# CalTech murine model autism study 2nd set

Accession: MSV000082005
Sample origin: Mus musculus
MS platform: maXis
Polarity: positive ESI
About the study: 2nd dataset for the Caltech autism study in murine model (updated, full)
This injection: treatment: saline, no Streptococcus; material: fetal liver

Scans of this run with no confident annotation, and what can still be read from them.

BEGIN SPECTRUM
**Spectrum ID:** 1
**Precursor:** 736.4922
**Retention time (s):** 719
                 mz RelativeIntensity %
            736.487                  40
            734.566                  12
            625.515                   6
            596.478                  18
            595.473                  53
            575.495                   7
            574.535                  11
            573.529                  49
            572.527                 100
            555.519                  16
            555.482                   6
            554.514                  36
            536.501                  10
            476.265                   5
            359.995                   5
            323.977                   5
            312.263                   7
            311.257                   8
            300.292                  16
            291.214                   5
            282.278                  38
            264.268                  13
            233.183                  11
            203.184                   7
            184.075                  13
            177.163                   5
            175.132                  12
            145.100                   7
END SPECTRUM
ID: Tentative composition C41H71NO8P+. Likely class: Glycerophospholipids. Estimated probability 0.83.
Annotated peaks: 175.132 = C9H19O3+; 264.268 = C18H34N+; 282.278 = C18H36NO+; 300.292 = C18H38NO2+; 311.257 = C19H35O3+; 536.501 = C34H66NO3+ (loss of C7H5O5P); 595.473 = C39H63O4+ (loss of C2H8NO4P); 736.487 = precursor

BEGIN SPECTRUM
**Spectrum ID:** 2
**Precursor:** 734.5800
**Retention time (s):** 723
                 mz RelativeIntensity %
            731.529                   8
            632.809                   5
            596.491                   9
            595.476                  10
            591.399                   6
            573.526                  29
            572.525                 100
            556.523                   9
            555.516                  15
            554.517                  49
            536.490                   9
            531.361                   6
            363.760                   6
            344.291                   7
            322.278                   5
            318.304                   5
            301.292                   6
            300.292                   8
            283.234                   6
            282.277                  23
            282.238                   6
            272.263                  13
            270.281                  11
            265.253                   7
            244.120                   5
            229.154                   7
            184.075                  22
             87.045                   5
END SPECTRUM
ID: C40H80NO10+; most likely C40H79NO10 as [M+H]+. No structure assigned. Estimated probability 0.98.
Annotated peaks: 87.045 = C4H7O2+; 184.075 = C12H10NO+; 244.120 = C11H18NO5+; 265.253 = C18H33O+; 270.281 = C17H36NO+; 300.292 = C18H38NO2+; 554.517 = C34H68NO4+ (loss of C6H12O6); 555.516 = C38H67O2+ (loss of C2H13NO8); 572.525 = C34H70NO5+ (loss of C6H10O5); 595.476 = C32H67O9+ (loss of C8H13NO)

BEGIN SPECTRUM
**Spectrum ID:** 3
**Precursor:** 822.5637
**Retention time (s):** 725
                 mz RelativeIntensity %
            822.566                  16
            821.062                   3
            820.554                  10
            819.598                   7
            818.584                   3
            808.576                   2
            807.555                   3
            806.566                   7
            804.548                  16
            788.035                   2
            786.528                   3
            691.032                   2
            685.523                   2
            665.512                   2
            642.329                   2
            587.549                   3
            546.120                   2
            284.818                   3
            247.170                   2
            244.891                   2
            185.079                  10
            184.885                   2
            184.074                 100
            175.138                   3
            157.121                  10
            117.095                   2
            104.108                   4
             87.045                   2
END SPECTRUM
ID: Probably PC 38:6;O, C46H80NO9P, as [M+H]+. Estimated probability 0.83.
Annotated peaks: 104.108 = C5H14NO+; 157.121 = C9H17O2+; 184.074 = C5H15NO4P+; 822.566 = precursor

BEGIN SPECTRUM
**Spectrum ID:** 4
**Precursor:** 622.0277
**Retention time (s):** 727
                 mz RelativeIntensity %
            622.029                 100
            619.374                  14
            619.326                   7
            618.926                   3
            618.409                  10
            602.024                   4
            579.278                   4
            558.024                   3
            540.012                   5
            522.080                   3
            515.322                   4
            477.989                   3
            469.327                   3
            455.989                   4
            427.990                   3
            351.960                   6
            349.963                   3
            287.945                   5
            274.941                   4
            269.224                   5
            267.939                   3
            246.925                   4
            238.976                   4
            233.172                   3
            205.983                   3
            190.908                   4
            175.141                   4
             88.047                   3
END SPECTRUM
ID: Losses from the precursor: HF to 602.024. No confident formula. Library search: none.

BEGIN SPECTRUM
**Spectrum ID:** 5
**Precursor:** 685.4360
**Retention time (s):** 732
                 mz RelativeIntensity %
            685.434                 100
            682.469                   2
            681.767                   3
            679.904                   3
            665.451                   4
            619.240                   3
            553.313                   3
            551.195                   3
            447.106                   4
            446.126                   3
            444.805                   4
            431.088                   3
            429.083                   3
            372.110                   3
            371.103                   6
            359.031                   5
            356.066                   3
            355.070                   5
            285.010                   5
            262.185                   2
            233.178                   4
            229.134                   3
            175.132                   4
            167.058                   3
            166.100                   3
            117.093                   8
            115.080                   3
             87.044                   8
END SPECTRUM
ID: Composition C42H63NaO4P+; not identified further. Another ion of the same compound would help confirm this.

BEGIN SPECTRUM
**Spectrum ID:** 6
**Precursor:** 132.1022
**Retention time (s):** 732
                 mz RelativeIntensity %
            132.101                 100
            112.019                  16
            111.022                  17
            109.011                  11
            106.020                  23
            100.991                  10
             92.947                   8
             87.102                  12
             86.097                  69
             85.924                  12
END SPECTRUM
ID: C6H14NO2+; most likely C6H13NO2 as [M+H]+. No structure assigned.

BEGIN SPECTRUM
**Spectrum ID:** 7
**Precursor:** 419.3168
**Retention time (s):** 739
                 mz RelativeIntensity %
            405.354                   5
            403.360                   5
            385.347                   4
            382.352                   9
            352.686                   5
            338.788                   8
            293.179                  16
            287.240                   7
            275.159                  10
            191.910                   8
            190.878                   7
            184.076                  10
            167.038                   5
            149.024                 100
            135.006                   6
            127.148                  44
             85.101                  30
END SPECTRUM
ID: C26H43O4+; most likely C26H42O4 as [M+H]+. No structure assigned. Likely class: Benzene and substituted derivatives. This scan alone may not settle the call. Estimated probability 0.76.
Annotated peaks: 85.101 = C6H13+; 127.148 = C9H19+; 149.024 = C8H5O3+; 287.240 = C20H31O+ (loss of C6H12O3)
Ranked candidates for C26H42O4 [M+H]+: Diisononyl phthalate, CC(C)CCCCCCOC(=O)c1ccccc1C(=O)OCCCCCCC(C)C 0.09; Bis(3,5,5-trimethylhexyl) phthalate, CC(CCOC(=O)c1ccccc1C(=O)OCCC(C)CC(C)(C)C)CC(C)(C)C 0.03; Di(2,6-dimethyl-4-heptyl) phthalate, CC(C)CC(CC(C)C)OC(=O)c1ccccc1C(=O)OC(CC(C)C)CC(C)C 0.03; Octyl decyl phthalate, CCCCCCCCCCOC(=O)c1ccccc1C(=O)OCCCCCCCC 0.03; Dinonyl phthalate, CCCCCCCCCOC(=O)c1ccccc1C(=O)OCCCCCCCCC 0.03; not listed 0.79

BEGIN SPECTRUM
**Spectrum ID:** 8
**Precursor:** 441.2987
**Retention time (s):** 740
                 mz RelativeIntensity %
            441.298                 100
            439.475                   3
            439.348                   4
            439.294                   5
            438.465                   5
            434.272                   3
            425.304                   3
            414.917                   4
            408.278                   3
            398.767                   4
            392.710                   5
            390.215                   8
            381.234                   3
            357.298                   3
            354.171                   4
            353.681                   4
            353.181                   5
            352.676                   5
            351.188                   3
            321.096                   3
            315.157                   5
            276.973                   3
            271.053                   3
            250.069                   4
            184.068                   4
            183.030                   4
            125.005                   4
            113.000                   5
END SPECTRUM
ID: Composition C26H42NaO4+; not identified further. Another ion of the same compound would help confirm this.
